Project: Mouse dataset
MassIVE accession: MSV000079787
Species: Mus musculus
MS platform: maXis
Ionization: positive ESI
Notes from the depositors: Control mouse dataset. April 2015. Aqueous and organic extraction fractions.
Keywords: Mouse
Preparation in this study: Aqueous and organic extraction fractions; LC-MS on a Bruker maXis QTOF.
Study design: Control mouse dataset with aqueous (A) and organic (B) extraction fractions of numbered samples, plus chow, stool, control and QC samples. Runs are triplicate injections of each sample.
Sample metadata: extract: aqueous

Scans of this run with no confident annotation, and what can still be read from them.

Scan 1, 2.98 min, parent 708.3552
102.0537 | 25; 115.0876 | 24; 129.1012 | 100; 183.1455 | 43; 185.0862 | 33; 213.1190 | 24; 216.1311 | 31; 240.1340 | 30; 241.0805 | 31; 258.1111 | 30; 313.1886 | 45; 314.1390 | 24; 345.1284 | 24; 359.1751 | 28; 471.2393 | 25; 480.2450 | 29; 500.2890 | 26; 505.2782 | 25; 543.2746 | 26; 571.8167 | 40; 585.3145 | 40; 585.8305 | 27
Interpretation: Mass differences fit C8H13NO5 to 505.2782. Small ions: 102.0537 C4H8NO2+. Formula: undetermined. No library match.

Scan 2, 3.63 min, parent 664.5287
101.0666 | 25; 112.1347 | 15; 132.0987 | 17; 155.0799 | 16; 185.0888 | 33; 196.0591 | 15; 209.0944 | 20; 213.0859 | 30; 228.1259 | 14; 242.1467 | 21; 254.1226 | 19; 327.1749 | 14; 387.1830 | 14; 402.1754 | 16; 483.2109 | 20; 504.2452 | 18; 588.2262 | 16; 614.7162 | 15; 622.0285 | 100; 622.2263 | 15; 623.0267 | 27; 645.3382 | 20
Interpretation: Formula: undetermined. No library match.

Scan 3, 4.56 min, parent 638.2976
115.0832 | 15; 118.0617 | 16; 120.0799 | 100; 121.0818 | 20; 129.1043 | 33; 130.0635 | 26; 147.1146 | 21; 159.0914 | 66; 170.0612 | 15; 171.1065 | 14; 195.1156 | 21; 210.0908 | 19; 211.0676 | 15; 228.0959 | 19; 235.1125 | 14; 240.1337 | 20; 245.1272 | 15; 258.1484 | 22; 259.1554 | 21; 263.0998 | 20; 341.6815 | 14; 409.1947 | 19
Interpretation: Ion formula probably C36H40N5O6+.
Fragment ions: 409.1947 C32H25+ | 259.1554 C14H19N4O+ | 258.1484 C16H20NO2+ | 245.1272 C14H17N2O2+ | 240.1337 C11H18N3O3+ | 235.1125 C17H15O+ | 228.0959 C9H14N3O4+ | 211.0676 C4H11N4O6+ | 210.0908 C14H12NO+ | 195.1156 C15H15+ | 159.0914 C10H11N2+ | 130.0635 C9H8N+ | 120.0799 C8H10N+ | 118.0617 C3H8N3O2+

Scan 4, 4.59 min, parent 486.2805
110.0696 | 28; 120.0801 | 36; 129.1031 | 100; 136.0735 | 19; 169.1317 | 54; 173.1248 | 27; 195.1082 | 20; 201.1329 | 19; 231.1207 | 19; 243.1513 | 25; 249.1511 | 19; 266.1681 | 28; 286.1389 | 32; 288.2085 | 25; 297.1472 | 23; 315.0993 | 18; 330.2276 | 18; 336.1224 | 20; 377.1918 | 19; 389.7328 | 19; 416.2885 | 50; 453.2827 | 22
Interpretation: Small ions: 120.0801 C8H10N+. Formula: undetermined. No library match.

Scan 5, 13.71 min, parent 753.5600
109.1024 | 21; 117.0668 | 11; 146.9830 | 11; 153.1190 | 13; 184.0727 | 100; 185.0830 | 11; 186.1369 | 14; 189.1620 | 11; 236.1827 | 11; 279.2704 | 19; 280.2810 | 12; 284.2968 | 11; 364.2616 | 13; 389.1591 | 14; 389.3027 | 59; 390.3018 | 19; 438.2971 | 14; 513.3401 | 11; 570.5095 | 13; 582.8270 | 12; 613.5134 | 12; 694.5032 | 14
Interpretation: Formula: undetermined. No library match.

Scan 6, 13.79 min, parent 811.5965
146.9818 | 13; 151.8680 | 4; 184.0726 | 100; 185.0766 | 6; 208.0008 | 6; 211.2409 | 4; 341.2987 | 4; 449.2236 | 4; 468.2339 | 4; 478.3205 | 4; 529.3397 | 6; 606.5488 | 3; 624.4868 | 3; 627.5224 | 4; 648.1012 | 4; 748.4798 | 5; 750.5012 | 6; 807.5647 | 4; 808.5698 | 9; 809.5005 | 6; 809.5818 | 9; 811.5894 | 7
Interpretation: C45H84N2O8P+; most likely C45H83N2O8P as [M+H]+. No structure assigned.
Fragment ions: 811.5894 C45H84N2O8P+ (precursor) | 529.3397 C27H50N2O6P+ | 184.0726 C5H15NO4P+
